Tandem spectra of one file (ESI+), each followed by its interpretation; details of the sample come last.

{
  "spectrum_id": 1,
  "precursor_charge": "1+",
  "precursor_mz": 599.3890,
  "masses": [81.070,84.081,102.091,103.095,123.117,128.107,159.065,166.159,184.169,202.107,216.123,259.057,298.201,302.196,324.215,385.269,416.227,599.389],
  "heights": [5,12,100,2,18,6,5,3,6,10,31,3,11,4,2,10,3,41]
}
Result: Formula candidates: C31H55N2O9+ (score 0.75, explains 92%). Under C31H55N2O9+: assigned ions: 385.269 C20H37N2O5+, 298.201 C16H28NO4+, 216.123 C10H18NO4+, 202.107 C9H16NO4+, 184.169 C11H22NO+, 159.065 C7H11O4+, 128.107 C7H14NO+, 123.117 C9H15+, 102.091 C5H12NO+, 84.081 C5H10N+, 81.070 C6H9+. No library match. Elutes at 3.0 min.

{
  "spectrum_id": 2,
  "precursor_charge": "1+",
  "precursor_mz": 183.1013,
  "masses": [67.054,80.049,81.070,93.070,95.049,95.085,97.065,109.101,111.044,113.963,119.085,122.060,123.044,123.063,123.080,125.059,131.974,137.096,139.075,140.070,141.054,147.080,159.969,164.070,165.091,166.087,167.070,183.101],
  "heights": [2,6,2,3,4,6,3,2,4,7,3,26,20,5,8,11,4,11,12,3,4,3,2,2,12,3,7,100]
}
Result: C10H15O3+; most likely C10H14O3 as [M+H]+. No structure assigned. Estimated probability 0.76. Elutes at 3.1 min.
Peaks: 183.101 C10H15O3+ precursor | 167.070 C9H11O3+ (loss of CH4) | 165.091 C10H13O2+ (loss of H2O) | 147.080 C10H11O+ (loss of 2 H2O) | 141.054 C7H9O3+ (loss of C3H6) | 139.075 C8H11O2+ (loss of C2H4O) | 137.096 C9H13O+ (loss of CH2O2) | 125.059 C7H9O2+ (loss of C3H6O) | 123.080 C8H11O+ (loss of C2H4O2) | 123.044 C7H7O2+ (loss of C3H8O) | 119.085 C9H11+ (loss of CH2O2 + H2O) | 111.044 C6H7O2+ (loss of C4H8O) | 109.101 C8H13+ (loss of C2H2O3) | 97.065 C6H9O+ (loss of C4H6O2) | 95.085 C7H11+ (loss of C3H4O3) | 95.049 C6H7O+ (loss of C4H8O2) | 93.070 C7H9+ (loss of C3H6O3) | 81.070 C6H9+ | 67.054 C5H7+

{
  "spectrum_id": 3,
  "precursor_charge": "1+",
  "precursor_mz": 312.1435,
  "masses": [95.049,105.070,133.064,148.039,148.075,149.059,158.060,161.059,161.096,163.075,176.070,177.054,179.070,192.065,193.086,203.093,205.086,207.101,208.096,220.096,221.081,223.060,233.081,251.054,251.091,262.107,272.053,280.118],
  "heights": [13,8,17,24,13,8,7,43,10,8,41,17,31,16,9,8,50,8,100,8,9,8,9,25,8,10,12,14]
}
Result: C15H22NO6+; most likely C15H21NO6 as [M+H]+. No structure assigned. Estimated probability 0.83. Elutes at 3.1 min.
Peaks: 280.118 C14H18NO5+ (loss of CH4O) | 262.107 C14H16NO4+ (loss of CH6O2) | 251.091 C13H15O5+ (loss of C2H7NO) | 233.081 C13H13O4+ (loss of C2H9NO2) | 223.060 C11H11O5+ (loss of C4H11NO) | 221.081 C12H13O4+ (loss of C3H9NO2) | 220.096 C12H14NO3+ (loss of C3H8O3) | 208.096 C11H14NO3+ | 207.101 C12H15O3+ | 205.086 C12H13O3+ | 193.086 C11H13O3+ | 192.065 C10H10NO3+ | 179.070 C10H11O3+ | 177.054 C10H9O3+ | 176.070 C10H10NO2+ | 163.075 C10H11O2+ | 161.096 C11H13O+ | 161.059 C10H9O2+ | 158.060 C10H8NO+ | 149.059 C9H9O2+ | 148.075 C9H10NO+ | 148.039 C8H6NO2+ | 133.064 C9H9O+ | 105.070 C8H9+ | 95.049 C6H7O+
Candidates for C15H21NO6 [M+H]+, with the chance of each: Spirostaphylotrichin X, CCC=C1C=CC(=O)C(O)C12C(=O)N(OC)C(C)(OC)C2O, p=0.19 | something else, p=0.81

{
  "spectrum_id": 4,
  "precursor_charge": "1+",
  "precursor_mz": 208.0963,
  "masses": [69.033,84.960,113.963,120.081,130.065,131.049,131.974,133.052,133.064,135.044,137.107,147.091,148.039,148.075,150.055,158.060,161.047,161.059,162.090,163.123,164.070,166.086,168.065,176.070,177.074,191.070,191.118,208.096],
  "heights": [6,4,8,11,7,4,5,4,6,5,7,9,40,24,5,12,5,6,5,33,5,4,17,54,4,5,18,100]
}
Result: C11H14NO3+; most likely C11H13NO3 as [M+H]+. No structure assigned. Estimated probability 0.77. Elutes at 3.2 min.
Peaks: 208.096 C11H14NO3+ precursor | 191.070 C11H11O3+ (loss of NH3) | 176.070 C10H10NO2+ (loss of CH4O) | 168.065 C8H10NO3+ (loss of C3H4) | 166.086 C9H12NO2+ (loss of C2H2O) | 164.070 C9H10NO2+ (loss of C2H4O) | 162.090 C10H12NO+ (loss of CH2O2) | 161.059 C10H9O2+ (loss of CH5NO) | 158.060 C10H8NO+ (loss of CH6O2) | 150.055 C8H8NO2+ (loss of C3H6O) | 148.075 C9H10NO+ (loss of C2H4O2) | 148.039 C8H6NO2+ (loss of C3H8O) | 135.044 C8H7O2+ (loss of C3H7NO) | 133.064 C9H9O+ (loss of C2H5NO2) | 131.049 C9H7O+ (loss of C2H7NO2) | 130.065 C9H8N+ (loss of C2H6O3) | 120.081 C8H10N+ (loss of C3H4O3) | 69.033 C4H5O+

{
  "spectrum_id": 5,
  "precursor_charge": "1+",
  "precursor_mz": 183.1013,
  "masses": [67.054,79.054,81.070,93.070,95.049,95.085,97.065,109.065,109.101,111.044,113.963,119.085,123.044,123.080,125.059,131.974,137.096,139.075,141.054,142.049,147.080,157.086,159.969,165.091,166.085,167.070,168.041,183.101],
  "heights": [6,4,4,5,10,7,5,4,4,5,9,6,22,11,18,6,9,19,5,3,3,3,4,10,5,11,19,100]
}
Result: C10H15O3+; most likely C10H14O3 as [M+H]+. No structure assigned. Estimated probability 0.85. Elutes at 3.3 min.
Peaks: 183.101 C10H15O3+ precursor | 167.070 C9H11O3+ (loss of CH4) | 165.091 C10H13O2+ (loss of H2O) | 157.086 C8H13O3+ (loss of C2H2) | 147.080 C10H11O+ (loss of 2 H2O) | 141.054 C7H9O3+ (loss of C3H6) | 139.075 C8H11O2+ (loss of C2H4O) | 137.096 C9H13O+ (loss of CH2O2) | 125.059 C7H9O2+ (loss of C3H6O) | 123.080 C8H11O+ (loss of C2H4O2) | 123.044 C7H7O2+ (loss of C3H8O) | 119.085 C9H11+ (loss of CH2O2 + H2O) | 111.044 C6H7O2+ (loss of C4H8O) | 109.101 C8H13+ (loss of C2H2O3) | 109.065 C7H9O+ (loss of C3H6O2) | 97.065 C6H9O+ (loss of C4H6O2) | 95.085 C7H11+ (loss of C3H4O3) | 95.049 C6H7O+ (loss of C4H8O2) | 93.070 C7H9+ (loss of C3H6O3) | 81.070 C6H9+ | 79.054 C6H7+ | 67.054 C5H7+

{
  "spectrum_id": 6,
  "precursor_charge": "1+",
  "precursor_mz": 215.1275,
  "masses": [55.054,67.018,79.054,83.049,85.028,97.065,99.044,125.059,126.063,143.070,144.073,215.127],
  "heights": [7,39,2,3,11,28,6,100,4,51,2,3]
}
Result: C11H19O4+; most likely C11H18O4 as [M+H]+. No structure assigned. Estimated probability 0.88. Elutes at 3.4 min.
Peaks: 215.127 C11H19O4+ precursor | 143.070 C7H11O3+ (loss of C4H8O) | 125.059 C7H9O2+ (loss of C4H10O2) | 99.044 C5H7O2+ | 97.065 C6H9O+ | 85.028 C4H5O2+ | 67.018 C4H3O+ | 55.054 C4H7+

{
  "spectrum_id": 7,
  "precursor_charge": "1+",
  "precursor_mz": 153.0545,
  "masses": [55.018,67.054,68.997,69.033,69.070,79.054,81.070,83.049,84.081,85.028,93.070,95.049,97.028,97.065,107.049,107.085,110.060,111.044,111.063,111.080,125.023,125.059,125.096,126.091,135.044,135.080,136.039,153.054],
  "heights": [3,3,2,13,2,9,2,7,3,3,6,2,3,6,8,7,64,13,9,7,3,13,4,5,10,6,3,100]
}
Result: Ion formula C8H9O3+; adduct and structure open. Elutes at 3.6 min.

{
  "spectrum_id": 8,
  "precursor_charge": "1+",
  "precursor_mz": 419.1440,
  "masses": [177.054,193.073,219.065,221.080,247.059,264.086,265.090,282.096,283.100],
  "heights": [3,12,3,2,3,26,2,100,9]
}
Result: Formula candidates: C20H23N2O8+ (score 0.90, explains 92%). If right, neutral C20H22N2O8, [M+H]+. Under C20H23N2O8+: main product ions: 282.096 C13H16NO6+, 264.086 C13H14NO5+. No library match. Elutes at 3.6 min.

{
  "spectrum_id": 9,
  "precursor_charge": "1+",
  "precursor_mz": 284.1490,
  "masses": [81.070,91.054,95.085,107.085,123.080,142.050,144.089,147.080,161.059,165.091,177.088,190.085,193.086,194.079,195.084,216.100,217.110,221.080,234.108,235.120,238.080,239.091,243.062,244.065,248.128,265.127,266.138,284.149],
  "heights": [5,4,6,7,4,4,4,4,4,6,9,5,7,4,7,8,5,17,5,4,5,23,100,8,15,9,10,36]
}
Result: Ion formula C14H22NO5+; adduct and structure open. A better scan would help confirm this. Elutes at 3.7 min.

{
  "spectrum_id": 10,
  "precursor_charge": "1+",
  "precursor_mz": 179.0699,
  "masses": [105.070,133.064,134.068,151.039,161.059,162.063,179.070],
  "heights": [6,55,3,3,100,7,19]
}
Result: [M+H]+ of C10H10O3; best candidate, uncertain: 4-Methoxycinnamic acid, COc1ccc(C=CC(=O)O)cc1. Class: Cinnamic acids and derivatives. Estimated probability 0.68. Elutes at 3.7 min.
Peaks: 179.070 C10H11O3+ precursor | 161.059 C10H9O2+ (loss of H2O) | 133.064 C9H9O+ (loss of CH2O2) | 105.070 C8H9+ (loss of C2H2O3)
Candidates for C10H10O3 [M+H]+, with the chance of each: 4-Methoxycinnamic acid, COc1ccc(C=CC(=O)O)cc1, p=0.68 | something else, p=0.32

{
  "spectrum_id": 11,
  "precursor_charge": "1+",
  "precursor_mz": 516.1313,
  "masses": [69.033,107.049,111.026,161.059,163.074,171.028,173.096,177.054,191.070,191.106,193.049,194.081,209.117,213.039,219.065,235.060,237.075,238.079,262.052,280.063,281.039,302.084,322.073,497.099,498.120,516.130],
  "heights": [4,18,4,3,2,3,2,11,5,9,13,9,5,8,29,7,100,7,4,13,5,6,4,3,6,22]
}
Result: Formula candidates: C25H26NO9S+ (score 0.85, explains 96%). If right, neutral C25H25NO9S, [M+H]+. Under C25H26NO9S+: main product ions: 498.120 C25H24NO8S+, 302.084 C16H16NO3S+, 280.063 C13H14NO4S+, 237.075 C12H13O5+, 235.060 C12H11O5+, 219.065 C12H11O4+, 213.039 C9H9O6+, 209.117 C12H17O3+, 194.081 C10H12NO3+, 193.049 C10H9O4+, 191.106 C12H15O2+, 191.070 C11H11O3+, 177.054 C10H9O3+, 107.049 C7H7O+, 69.033 C4H5O+. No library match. Elutes at 3.8 min.

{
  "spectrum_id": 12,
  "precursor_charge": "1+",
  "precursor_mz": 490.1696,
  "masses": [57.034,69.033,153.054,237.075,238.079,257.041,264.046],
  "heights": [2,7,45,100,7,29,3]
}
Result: Best ion formula, uncertain: C24H28NO10+. Another ion of the same compound would help confirm this. Estimated probability 0.72. Elutes at 3.8 min.
Peaks: 237.075 C12H13O5+ | 153.054 C8H9O3+ | 69.033 C4H5O+

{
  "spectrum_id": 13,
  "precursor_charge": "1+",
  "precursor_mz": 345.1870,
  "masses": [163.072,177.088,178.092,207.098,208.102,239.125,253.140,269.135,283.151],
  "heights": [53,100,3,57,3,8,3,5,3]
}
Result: No formula scored well. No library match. Elutes at 3.8 min.

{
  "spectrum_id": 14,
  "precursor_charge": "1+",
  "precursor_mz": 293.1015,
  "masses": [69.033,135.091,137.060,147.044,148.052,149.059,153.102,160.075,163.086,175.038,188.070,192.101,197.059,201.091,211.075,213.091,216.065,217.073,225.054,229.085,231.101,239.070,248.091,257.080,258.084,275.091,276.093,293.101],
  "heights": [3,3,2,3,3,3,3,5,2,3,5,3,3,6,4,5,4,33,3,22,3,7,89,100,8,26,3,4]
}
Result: Likely Altenuene, COc1cc(O)c2c(c1)C1=CC(O)C(O)CC1(C)OC2=O (C15H16O6, [M+H]+). Estimated probability 0.85. Elutes at 3.9 min.
Peaks: 293.101 C15H17O6+ precursor | 275.091 C15H15O5+ (loss of H2O) | 257.080 C15H13O4+ (loss of 2 H2O) | 239.070 C15H11O3+ (loss of 3 H2O) | 229.085 C14H13O3+ (loss of CH2O2 + H2O) | 213.091 C14H13O2+ (loss of CH4O4) | 201.091 C13H13O2+ (loss of C2H4O4)
Candidates for C15H16O6 [M+H]+, with the chance of each: Altenuene, COc1cc(O)c2c(c1)C1=CC(O)C(O)CC1(C)OC2=O, p=0.85 | something else, p=0.15

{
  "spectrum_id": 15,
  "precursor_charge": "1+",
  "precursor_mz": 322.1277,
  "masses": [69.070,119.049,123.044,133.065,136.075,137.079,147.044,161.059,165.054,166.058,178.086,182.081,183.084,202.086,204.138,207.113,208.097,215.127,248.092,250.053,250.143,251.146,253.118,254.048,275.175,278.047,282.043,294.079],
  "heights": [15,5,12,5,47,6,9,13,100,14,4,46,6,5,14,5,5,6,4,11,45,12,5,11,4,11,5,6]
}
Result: C16H20NO6+; most likely C16H19NO6 as [M+H]+. No structure assigned. Estimated probability 0.80. Elutes at 3.9 min.
Peaks: 250.143 C14H20NO3+ (loss of C2O3) | 248.092 C13H14NO4+ (loss of C3H6O2) | 208.097 C11H14NO3+ | 204.138 C13H18NO+ | 202.086 C12H12NO2+ | 182.081 C9H12NO3+ | 178.086 C10H12NO2+ | 165.054 C9H9O3+ | 161.059 C10H9O2+ | 147.044 C9H7O2+ | 136.075 C8H10NO+ | 133.065 C9H9O+ | 123.044 C7H7O2+ | 119.049 C8H7O+ | 69.070 C5H9+

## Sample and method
Sample origin: Alternaria
Acquired on: Q Exactive
Study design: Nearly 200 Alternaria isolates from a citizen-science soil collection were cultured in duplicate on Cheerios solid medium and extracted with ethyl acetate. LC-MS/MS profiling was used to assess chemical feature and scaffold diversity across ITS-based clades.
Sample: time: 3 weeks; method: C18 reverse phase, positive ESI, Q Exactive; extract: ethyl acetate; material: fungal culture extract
Project: Chemical and Genetic Fungal Diversity
Keywords: LCMS, ALTERNARIA
